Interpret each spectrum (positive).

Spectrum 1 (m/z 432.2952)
66.0463/260  74.0963/529(C4H12N+)  88.1119/999(C5H14N+)  98.9858/237  111.0808/234(C7H11O+)  238.8475/219  369.7791/263
ID: Tentative composition C22H42NO7+. This scan alone may not settle the call. The spectrum may be mixed. RT 1799 s. CE 30.

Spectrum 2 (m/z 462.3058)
52.0834/343  88.1120/999(C5H14N+)  97.0647/502(C6H9O+)  101.0601/333(C5H9O2+)  102.1271/379(C6H16N+)  129.8823/379
ID: Tentative composition C23H44NO8+. This ion alone may not settle the call. The spectrum may be mixed. RT 1799 s. CE 30.

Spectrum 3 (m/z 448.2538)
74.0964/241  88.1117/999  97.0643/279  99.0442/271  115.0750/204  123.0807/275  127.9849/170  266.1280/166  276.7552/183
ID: By mass alone: 123.0807 C8H11O+, 115.0750 C6H11O2+, 99.0442 C5H7O2+, 97.0643 C6H9O+, 88.1117 C5H14N+, 74.0964 C4H12N+. The spectrum may be mixed. RT 1799 s. CE 30.

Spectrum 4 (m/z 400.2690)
74.9570/477  88.1120/999(C5H14N+)  102.1272/522(C6H16N+)  230.2352/480
ID: Tentative composition C21H38NO6+. This scan alone may not settle the call. The spectrum may be mixed. RT 1799 s. CE 30.

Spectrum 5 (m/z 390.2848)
74.0963/447(C4H12N+)  88.1119/999(C5H14N+)  99.0439/322(C5H7O2+)  111.0801/331(C7H11O+)  123.0814/396  149.0235/517(C8H5O3+)  169.0851/323(C9H13O3+)
ID: Tentative composition C20H40NO6+. This scan alone may not settle the call. The spectrum may be mixed. RT 1800 s. CE 30.

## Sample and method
Organism or sample type: Caenorhabditis elegans
Mass spectrometer: Thermo Orbitrap ID-X Tribrid
Material: whole worms (day 1 adults)
Method: positive mode lipidomics, C18
Time: day 1 adult
Genotype: osm-8(dr170) mutant
Medium: NGM plates with OP50, 51 mM NaCl
Sample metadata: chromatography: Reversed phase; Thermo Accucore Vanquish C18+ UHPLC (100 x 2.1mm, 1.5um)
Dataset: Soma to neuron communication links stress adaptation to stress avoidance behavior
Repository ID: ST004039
